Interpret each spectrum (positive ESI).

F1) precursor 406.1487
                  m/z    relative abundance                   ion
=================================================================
               95.049                    49              C6H7O+
              113.024                    57             C5H5O3+
              214.087                    53          C13H12NO2+
              216.066                   178          C12H10NO3+
              228.066                    85          C13H10NO3+
              242.081                  1000          C14H12NO3+
              243.086                   163
              256.097                    65          C15H14NO3+
              284.092                   125          C16H14NO4+
              310.107                    47 C18H16NO4+ (C2H8O4 lost)
              328.117                    73 C18H18NO5+ (C2H6O3 lost)
              344.112                    67 C18H18NO6+ (C2H6O2 lost)
              346.092                   256 C17H16NO7+ (C3H8O lost)
              348.108                   167 C17H18NO7+ (C3H6O lost)
              362.124                   626 C18H20NO7+ (C2H4O lost)
              363.126                   101
              388.139                    63 C20H22NO7+ (H2O lost)
              406.149                   427 C20H24NO8+ precursor
Interpretation: Ion C20H24NO8+, likely [M+H]+ of C20H23NO8; structure open. Confidence 0.90. RT = 7.6 min

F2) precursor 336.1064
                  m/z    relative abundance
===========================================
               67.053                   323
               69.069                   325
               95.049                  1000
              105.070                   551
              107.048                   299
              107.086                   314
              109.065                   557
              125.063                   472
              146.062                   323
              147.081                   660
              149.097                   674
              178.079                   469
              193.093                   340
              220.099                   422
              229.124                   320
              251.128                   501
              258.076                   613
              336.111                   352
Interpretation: Small ions: 149.097 C10H13O+, 109.065 C7H9O+, 107.086 C8H11+, 105.070 C8H9+. RT = 7.6 min

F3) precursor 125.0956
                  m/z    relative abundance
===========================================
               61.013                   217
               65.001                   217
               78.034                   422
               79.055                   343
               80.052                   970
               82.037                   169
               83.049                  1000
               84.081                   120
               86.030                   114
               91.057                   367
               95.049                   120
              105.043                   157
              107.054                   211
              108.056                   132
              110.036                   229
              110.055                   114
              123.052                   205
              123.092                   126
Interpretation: Precursor loses C3H6 to 83.049, C2H6O to 79.055. Small ions: 84.081 C5H10N+, 79.055 C6H7+. RT = 7.7 min

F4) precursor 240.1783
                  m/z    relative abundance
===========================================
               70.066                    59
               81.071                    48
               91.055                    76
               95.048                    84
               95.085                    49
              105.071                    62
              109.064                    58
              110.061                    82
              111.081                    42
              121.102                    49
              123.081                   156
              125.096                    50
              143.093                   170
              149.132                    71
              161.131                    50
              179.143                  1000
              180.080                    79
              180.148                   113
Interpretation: Small ions: 149.132 C11H17+. RT = 7.6 min

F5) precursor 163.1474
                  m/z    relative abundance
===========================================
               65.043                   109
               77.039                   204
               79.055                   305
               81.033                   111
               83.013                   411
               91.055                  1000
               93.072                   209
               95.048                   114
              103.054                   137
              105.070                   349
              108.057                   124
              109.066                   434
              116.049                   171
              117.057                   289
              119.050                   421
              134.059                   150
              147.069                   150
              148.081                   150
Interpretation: Ion formula probably C12H19+. Some main peaks are unassigned, so the spectrum may be mixed. RT = 7.6 min

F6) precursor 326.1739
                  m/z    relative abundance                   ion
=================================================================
               67.055                    33               C5H7+
               95.049                    54              C6H7O+
              197.084                    36
              210.092                    73           C14H12NO+
              211.100                    44
              212.107                   627           C14H14NO+
              213.078                    29
              213.111                    71
              214.087                    60          C13H12NO2+
              228.102                   167 C14H14NO2+ (C6H10O lost)
              229.105                    35
              230.118                    67 C14H16NO2+ (C6H8O lost)
              326.175                  1000 C20H24NO3+ precursor
Interpretation: Ion C20H24NO3+, likely [M+H]+ of C20H23NO3; structure open. Confidence 0.82. RT = 7.6 min

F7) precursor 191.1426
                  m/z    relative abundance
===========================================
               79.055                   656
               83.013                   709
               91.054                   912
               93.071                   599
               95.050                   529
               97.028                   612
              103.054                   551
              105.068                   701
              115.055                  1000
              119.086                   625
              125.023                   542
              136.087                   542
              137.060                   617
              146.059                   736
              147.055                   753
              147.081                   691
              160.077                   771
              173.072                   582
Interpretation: Ion formula probably C13H19O+. Some main peaks are unassigned, so the spectrum may be mixed. RT = 7.6 min

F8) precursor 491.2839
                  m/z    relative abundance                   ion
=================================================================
               89.060                   420             C4H9O2+
               91.054                    66               C7H7+
               93.070                   168               C7H9+
               95.049                   139              C6H7O+
              121.065                   602              C8H9O+
              123.081                    67             C8H11O+
              133.086                   264            C6H13O3+
              143.092                    58
              155.070                    69            C8H11O3+
              165.091                   243           C10H13O2+
              173.080                    92            C8H13O4+
              177.112                   106            C8H17O4+
              179.143                   866            C12H19O+
              180.147                    75
              209.117                   114           C12H17O3+
              239.176                  1000
              240.178                   118
              251.128                    65           C14H19O4+
Interpretation: Ion formula probably C24H43O10+. Confidence 0.58. RT = 7.6 min.
Possible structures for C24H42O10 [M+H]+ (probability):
- OCCOCCOCCOCCOCCOCCOCCOCCOCCOc1ccccc1: 29%
- not listed: 71%

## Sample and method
Organism: Penicillium chrysogenum
Instrument: impact II
Preparation in this study: Fungal extracts analyzed on a Bruker Impact II QTOF mass spectrometer.
Material: fungal extract
Data set: Set of Amazonian fungal strains part 3
MassIVE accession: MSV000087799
